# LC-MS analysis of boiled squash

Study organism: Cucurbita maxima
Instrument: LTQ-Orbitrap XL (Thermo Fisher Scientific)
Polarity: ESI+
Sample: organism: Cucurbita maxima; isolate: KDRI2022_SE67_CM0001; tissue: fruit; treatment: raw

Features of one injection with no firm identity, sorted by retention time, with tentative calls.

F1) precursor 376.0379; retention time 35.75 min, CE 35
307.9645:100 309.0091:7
Tentatively Prochloraz, CCCN(CCOc1c(Cl)cc(Cl)cc1Cl)C(=O)n1ccnc1 (C15H16Cl3N3O2, [M+H]+). This scan alone may not settle the call.
Structure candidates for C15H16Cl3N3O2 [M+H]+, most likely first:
Prochloraz, CCCN(CCOc1c(Cl)cc(Cl)cc1Cl)C(=O)n1ccnc1: 0.65
other: 0.35

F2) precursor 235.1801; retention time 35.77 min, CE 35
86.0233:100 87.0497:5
Ion formula probably C14H23N2O+. Some main peaks are unassigned, so the spectrum may be mixed.

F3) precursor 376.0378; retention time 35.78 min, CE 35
307.9761:100[C10H9Cl3N3O2+ loss of C5H8] 308.9547:6
Tentatively Prochloraz, CCCN(CCOc1c(Cl)cc(Cl)cc1Cl)C(=O)n1ccnc1 (C15H16Cl3N3O2, [M+H]+). This scan alone may not settle the call.
Structure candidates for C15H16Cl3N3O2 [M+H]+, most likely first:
Prochloraz, CCCN(CCOc1c(Cl)cc(Cl)cc1Cl)C(=O)n1ccnc1: 0.67
other: 0.33

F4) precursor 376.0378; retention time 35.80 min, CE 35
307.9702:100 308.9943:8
Ion formula probably C15H17Cl3N3O2+. This scan alone may not settle the call. Some main peaks are unassigned, so the spectrum may be mixed.

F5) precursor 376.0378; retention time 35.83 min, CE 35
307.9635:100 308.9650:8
Ion formula probably C15H17Cl3N3O2+. This scan alone may not settle the call. Some main peaks are unassigned, so the spectrum may be mixed.

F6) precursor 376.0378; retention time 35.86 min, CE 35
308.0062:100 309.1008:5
Ion formula probably C15H17Cl3N3O2+. This scan alone may not settle the call. Some main peaks are unassigned, so the spectrum may be mixed.

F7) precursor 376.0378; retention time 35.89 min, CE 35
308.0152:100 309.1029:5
Tentatively Prochloraz, CCCN(CCOc1c(Cl)cc(Cl)cc1Cl)C(=O)n1ccnc1 (C15H16Cl3N3O2, [M+H]+). This scan alone may not settle the call.
Structure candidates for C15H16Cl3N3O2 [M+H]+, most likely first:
Prochloraz, CCCN(CCOc1c(Cl)cc(Cl)cc1Cl)C(=O)n1ccnc1: 0.68
other: 0.32

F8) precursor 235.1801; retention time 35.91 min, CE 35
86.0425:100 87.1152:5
Ion formula probably C14H23N2O+. Some main peaks are unassigned, so the spectrum may be mixed.

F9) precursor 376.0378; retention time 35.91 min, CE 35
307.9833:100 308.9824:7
Ion formula probably C15H17Cl3N3O2+. This scan alone may not settle the call. Some main peaks are unassigned, so the spectrum may be mixed.

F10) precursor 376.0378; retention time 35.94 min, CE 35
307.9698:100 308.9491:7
Tentatively Prochloraz, CCCN(CCOc1c(Cl)cc(Cl)cc1Cl)C(=O)n1ccnc1 (C15H16Cl3N3O2, [M+H]+). This scan alone may not settle the call.
Structure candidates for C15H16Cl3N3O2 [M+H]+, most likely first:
Prochloraz, CCCN(CCOc1c(Cl)cc(Cl)cc1Cl)C(=O)n1ccnc1: 0.64
other: 0.36

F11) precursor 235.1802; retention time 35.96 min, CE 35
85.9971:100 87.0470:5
Ion formula probably C14H23N2O+. Some main peaks are unassigned, so the spectrum may be mixed.

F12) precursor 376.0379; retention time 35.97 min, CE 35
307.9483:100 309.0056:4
Ion formula probably C15H17Cl3N3O2+. This scan alone may not settle the call. Some main peaks are unassigned, so the spectrum may be mixed.

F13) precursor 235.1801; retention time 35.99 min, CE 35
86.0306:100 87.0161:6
Ion formula probably C14H23N2O+. Some main peaks are unassigned, so the spectrum may be mixed.

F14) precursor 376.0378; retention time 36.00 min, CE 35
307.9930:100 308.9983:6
Ion formula probably C15H17Cl3N3O2+. This scan alone may not settle the call. Some main peaks are unassigned, so the spectrum may be mixed.

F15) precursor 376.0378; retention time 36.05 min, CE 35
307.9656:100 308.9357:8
Tentatively Prochloraz, CCCN(CCOc1c(Cl)cc(Cl)cc1Cl)C(=O)n1ccnc1 (C15H16Cl3N3O2, [M+H]+). This scan alone may not settle the call.
Structure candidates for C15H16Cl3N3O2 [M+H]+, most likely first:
Prochloraz, CCCN(CCOc1c(Cl)cc(Cl)cc1Cl)C(=O)n1ccnc1: 0.67
other: 0.33
